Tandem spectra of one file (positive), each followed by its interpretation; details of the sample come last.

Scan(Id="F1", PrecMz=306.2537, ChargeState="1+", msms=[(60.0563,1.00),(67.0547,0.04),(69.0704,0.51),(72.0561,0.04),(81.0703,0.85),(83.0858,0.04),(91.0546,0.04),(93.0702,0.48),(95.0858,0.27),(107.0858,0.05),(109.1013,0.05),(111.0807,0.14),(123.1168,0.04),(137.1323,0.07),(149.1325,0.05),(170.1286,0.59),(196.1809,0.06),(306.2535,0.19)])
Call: Fragments with one fitting formula: 170.1286 C8H16N3O+, 137.1323 C10H17+, 111.0807 C7H11O+, 107.0858 C8H11+, 95.0858 C7H11+, 93.0702 C7H9+, 81.0703 C6H9+, 69.0704 C5H9+. Elutes at 5.5 min.

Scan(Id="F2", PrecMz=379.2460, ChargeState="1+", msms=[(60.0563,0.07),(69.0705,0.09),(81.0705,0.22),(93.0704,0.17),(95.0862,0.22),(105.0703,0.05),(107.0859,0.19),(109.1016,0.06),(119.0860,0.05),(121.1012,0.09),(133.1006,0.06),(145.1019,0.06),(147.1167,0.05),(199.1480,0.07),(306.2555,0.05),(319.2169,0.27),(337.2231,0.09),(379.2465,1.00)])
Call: Fragments with one fitting formula: 147.1167 C11H15+, 145.1019 C11H13+, 119.0860 C9H11+, 109.1016 C8H13+, 107.0859 C8H11+, 105.0703 C8H9+, 95.0862 C7H11+, 93.0704 C7H9+, 81.0705 C6H9+, 69.0705 C5H9+. Elutes at 5.5 min.

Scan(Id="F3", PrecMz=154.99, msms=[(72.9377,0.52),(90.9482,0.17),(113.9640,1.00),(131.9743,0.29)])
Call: Reads as inorganic or metal-containing ion. Elutes at 5.4 min.

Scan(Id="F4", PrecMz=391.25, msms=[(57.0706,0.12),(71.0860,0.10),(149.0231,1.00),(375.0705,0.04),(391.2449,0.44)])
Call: Fragments with one fitting formula: 71.0860 C5H11+, 57.0706 C4H9+. Elutes at 5.5 min.

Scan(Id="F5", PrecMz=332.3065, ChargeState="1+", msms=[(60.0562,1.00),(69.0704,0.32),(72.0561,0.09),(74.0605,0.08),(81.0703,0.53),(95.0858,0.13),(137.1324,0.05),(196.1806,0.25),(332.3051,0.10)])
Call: Fragments with one fitting formula: 137.1324 C10H17+, 95.0858 C7H11+, 81.0703 C6H9+, 74.0605 C3H8NO+, 69.0704 C5H9+. Elutes at 5.5 min.

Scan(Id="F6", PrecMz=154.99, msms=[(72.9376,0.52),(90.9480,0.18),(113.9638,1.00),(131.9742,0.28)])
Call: Reads as inorganic or metal-containing ion. Elutes at 5.5 min.

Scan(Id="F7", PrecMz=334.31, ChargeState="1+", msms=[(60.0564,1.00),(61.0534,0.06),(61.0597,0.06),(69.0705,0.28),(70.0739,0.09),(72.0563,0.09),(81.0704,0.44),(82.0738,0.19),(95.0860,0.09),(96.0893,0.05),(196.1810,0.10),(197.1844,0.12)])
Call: Fragments with one fitting formula: 95.0860 C7H11+, 81.0704 C6H9+, 69.0705 C5H9+. Elutes at 5.5 min.

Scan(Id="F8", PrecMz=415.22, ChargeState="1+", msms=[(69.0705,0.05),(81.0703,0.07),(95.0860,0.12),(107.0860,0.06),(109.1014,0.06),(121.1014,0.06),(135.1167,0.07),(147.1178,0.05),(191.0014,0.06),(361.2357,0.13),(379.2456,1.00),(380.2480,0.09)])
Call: Fragments with one fitting formula: 109.1014 C8H13+, 107.0860 C8H11+, 95.0860 C7H11+, 81.0703 C6H9+, 69.0705 C5H9+. Elutes at 5.5 min.

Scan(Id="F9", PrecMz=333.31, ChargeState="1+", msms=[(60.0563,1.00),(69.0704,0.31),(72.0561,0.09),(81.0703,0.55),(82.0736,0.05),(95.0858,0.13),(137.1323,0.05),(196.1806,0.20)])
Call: Likely formula C21H37N3 ([M+H]+, ion C21H38N3+). What was isolated is the M+1 isotope of that ion. Elutes at 5.5 min.

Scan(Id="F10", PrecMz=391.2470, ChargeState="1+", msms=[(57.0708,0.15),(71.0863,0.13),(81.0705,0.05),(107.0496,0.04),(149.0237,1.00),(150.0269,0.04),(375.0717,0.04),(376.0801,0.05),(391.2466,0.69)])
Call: Fragments with one fitting formula: 81.0705 C6H9+, 71.0863 C5H11+, 57.0708 C4H9+. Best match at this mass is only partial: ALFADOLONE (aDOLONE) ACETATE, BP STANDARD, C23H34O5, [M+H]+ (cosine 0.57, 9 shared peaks). Elutes at 5.5 min.

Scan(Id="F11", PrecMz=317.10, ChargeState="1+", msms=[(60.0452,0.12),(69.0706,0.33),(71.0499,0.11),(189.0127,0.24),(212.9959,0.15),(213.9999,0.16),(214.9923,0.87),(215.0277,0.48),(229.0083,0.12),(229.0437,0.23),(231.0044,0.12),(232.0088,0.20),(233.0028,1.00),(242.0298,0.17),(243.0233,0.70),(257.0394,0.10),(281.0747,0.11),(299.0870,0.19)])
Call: Fragments with one fitting formula: 71.0499 C4H7O+, 69.0706 C5H9+, 60.0452 C2H6NO+. Elutes at 5.4 min.

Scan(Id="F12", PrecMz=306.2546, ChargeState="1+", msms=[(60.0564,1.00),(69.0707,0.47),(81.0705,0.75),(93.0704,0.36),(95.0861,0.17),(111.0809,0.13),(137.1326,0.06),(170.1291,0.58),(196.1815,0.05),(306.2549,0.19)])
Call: Fragments with one fitting formula: 137.1326 C10H17+, 111.0809 C7H11O+, 95.0861 C7H11+, 93.0704 C7H9+, 81.0705 C6H9+, 69.0707 C5H9+. Elutes at 5.5 min.

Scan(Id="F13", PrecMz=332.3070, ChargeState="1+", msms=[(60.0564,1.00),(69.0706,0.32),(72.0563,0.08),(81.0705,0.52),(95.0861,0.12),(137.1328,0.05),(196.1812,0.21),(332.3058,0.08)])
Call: Fragments with one fitting formula: 137.1328 C10H17+, 95.0861 C7H11+, 81.0705 C6H9+, 69.0706 C5H9+. Elutes at 5.5 min.

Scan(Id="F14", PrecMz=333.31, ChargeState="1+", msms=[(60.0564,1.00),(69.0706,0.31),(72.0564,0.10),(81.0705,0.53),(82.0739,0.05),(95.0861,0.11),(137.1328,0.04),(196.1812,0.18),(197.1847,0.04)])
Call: Likely formula C21H37N3 ([M+H]+, ion C21H38N3+). What was isolated is the M+1 isotope of that ion. Elutes at 5.5 min.

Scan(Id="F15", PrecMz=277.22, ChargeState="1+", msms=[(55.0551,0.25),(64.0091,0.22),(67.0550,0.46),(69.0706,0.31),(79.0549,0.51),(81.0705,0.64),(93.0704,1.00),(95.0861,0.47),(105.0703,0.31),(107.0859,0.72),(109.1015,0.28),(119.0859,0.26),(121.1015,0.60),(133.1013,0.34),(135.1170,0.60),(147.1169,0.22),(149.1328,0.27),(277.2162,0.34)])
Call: Fragments with one fitting formula: 69.0706 C5H9+, 67.0550 C5H7+, 55.0551 C4H7+. Elutes at 5.5 min.

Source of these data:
Source: Euphorbiaceae
Acquired on: Q-Exactive Plus
Study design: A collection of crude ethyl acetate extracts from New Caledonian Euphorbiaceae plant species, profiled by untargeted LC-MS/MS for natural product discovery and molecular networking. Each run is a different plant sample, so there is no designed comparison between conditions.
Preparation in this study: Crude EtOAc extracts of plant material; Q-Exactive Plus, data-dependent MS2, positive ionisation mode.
Setting: New Caledonia
Method: Q-Exactive Plus, ddMS2, positive mode
Material: plant crude extract
Extract: ethyl acetate
Study: New Caledonian Euphorbiaceae part1
Keywords: euphorbiaceae, new-caledonia
MassIVE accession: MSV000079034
